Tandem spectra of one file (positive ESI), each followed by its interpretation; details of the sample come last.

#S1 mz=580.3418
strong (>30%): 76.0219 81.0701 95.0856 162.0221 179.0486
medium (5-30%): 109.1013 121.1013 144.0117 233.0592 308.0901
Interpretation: Likely formula C30H49N3O6S ([M+H]+, ion C30H50N3O6S+). It comes off at 5.1 min.
Fragment ions: 162.0221: C5H8NO3S+; 144.0117: C5H6NO2S+; 109.1013: C8H13+; 95.0856: C7H11+; 81.0701: C6H9+; 76.0219: C2H6NS+
Structure candidates for C30H49N3O6S [M+H]+, most likely first: CC(C)=CCCC(C)=CCCC(C)=CCCC(C)=CCSCC(NC(=O)CCC(N)C(=O)O)C(=O)NCC(=O)O, p=0.47; CC(C)=CCCC(C)=CCCC(C)=CCCC(C)=CCNC(CCC(=O)NC(CS)C(=O)NCC(=O)O)C(=O)O, p=0.14; something else, p=0.39

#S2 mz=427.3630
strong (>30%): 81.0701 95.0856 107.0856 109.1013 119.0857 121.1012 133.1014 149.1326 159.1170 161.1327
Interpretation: Candidate ion formulas, none certain: C23H47N4O3+ (score 0.72, explains 100%). Top candidate: [M+H]+ of C23H46N4O3. Under C23H47N4O3+: peaks explained: 161.1327 C12H17+, 159.1170 C12H15+, 149.1326 C11H17+, 133.1014 C10H13+, 119.0857 C9H11+, 109.1013 C8H13+, 107.0856 C8H11+, 95.0856 C7H11+, 81.0701 C6H9+. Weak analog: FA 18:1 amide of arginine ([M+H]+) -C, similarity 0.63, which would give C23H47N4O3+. It comes off at 5.1 min.

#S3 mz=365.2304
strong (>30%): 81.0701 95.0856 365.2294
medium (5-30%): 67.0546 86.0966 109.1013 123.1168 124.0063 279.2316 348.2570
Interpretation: Neutral losses: C3H2O3 to 279.2316. By mass alone: 123.1168 C9H15+, 109.1013 C8H13+, 95.0856 C7H11+, 86.0966 C5H12N+, 81.0701 C6H9+, 67.0546 C5H7+. It comes off at 5.1 min.

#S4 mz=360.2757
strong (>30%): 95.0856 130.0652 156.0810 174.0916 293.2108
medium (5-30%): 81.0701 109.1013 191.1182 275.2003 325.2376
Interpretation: Tentative composition C19H38NO5+. A better scan would help confirm this. It comes off at 5.1 min.
Fragment ions: 325.2376: C19H33O4+ (H2O + NH3 lost); 293.2108: C18H29O3+ (CH9NO2 lost); 275.2003: C18H27O2+ (CH11NO3 lost); 174.0916: C11H12NO+; 156.0810: C11H10N+; 109.1013: C8H13+; 95.0856: C7H11+; 81.0701: C6H9+

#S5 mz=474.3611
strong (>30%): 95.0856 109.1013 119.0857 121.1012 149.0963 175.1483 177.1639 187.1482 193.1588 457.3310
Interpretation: Likely formula C29H44O4 ([M+NH4]+, ion C29H48NO4+). A better scan would help confirm this. It comes off at 5.1 min.
Fragment ions: 457.3310: C29H45O4+ (NH3 lost); 193.1588: C13H21O+; 187.1482: C14H19+; 177.1639: C13H21+; 175.1483: C13H19+; 149.0963: C10H13O+; 119.0857: C9H11+; 109.1013: C8H13+; 95.0856: C7H11+
Structure candidates for C29H44O4 [M+NH4]+, most likely first: CC(C)=CCCC1=C2C(CC3(C)C2CC(O)C2C4(C)CCC(O)C(C)C4CCC23C)OC1=O, p=0.05; 30-Norhederagenin, C=C1CCC2(C(=O)O)CCC3(C)C(=CCC4C5(C)CCC(O)C(C)(CO)C5CCC43C)C2C1, p=0.03; CC1CCCC2(C(=O)O)CCC3(C)C(=CCC4C5(C)CC(=O)C(O)C(C)(C)C5CCC43C)C12, p=0.03; something else, p=0.89

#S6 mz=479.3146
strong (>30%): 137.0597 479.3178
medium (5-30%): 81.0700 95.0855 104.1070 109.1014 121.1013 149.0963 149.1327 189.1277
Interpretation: By mass alone: 149.1327 C11H17+, 109.1014 C8H13+, 104.1070 C5H14NO+, 95.0855 C7H11+, 81.0700 C6H9+. Candidate ion formulas, none certain: C23H47N2O6S+ (score 0.11, explains 100%). It comes off at 5.1 min.

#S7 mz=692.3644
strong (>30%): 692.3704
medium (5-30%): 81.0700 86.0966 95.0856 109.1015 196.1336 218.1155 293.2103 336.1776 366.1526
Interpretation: By mass alone: 109.1015 C8H13+, 95.0856 C7H11+, 86.0966 C5H12N+, 81.0700 C6H9+. Candidate ion formulas, none certain: C36H54NO12+ (score 0.17, explains 96%). It comes off at 5.1 min.

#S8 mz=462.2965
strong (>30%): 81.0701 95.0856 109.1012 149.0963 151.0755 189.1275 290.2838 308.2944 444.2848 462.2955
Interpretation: Neutral losses: H2O to 444.2848. Candidate ion formulas, none certain: C23H45NO6P+ (score 0.56, explains 100%); C25H40N3O5+ (score 0.42, explains 100%). Top candidate: [M+H]+ of C23H44NO6P. Under C23H45NO6P+: main product ions: 444.2848 C23H43NO5P+, 308.2944 C20H38NO+, 290.2838 C20H36N+, 189.1275 C13H17O+, 151.0755 C9H11O2+, 149.0963 C10H13O+, 109.1012 C8H13+, 95.0856 C7H11+, 81.0701 C6H9+. It comes off at 5.1 min.

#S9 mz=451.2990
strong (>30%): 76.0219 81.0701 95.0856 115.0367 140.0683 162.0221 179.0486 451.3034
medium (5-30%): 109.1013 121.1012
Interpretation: By mass alone: 109.1013 C8H13+, 95.0856 C7H11+, 81.0701 C6H9+. Candidate ion formulas, none certain: C25H43N2O3S+ (score 0.18, explains 87%). It comes off at 5.1 min.

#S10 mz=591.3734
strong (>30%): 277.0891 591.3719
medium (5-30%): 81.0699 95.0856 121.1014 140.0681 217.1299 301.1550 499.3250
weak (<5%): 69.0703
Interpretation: By mass alone: 95.0856 C7H11+, 81.0699 C6H9+, 69.0703 C5H9+. It comes off at 5.1 min.

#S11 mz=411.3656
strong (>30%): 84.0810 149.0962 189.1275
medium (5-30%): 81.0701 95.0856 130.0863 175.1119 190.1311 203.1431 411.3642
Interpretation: By mass alone: 95.0856 C7H11+, 84.0810 C5H10N+, 81.0701 C6H9+. It comes off at 5.2 min.

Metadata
Species: Mus musculus
Mass spectrometer: Q Exactive
Study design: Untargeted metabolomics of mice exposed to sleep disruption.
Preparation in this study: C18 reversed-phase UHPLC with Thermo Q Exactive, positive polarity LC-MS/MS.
Treatment: sleep disruption (group not specified)
Method: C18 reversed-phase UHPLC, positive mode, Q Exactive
Strain: C57BL/6N
Study: ONR MouseStudy
Accession: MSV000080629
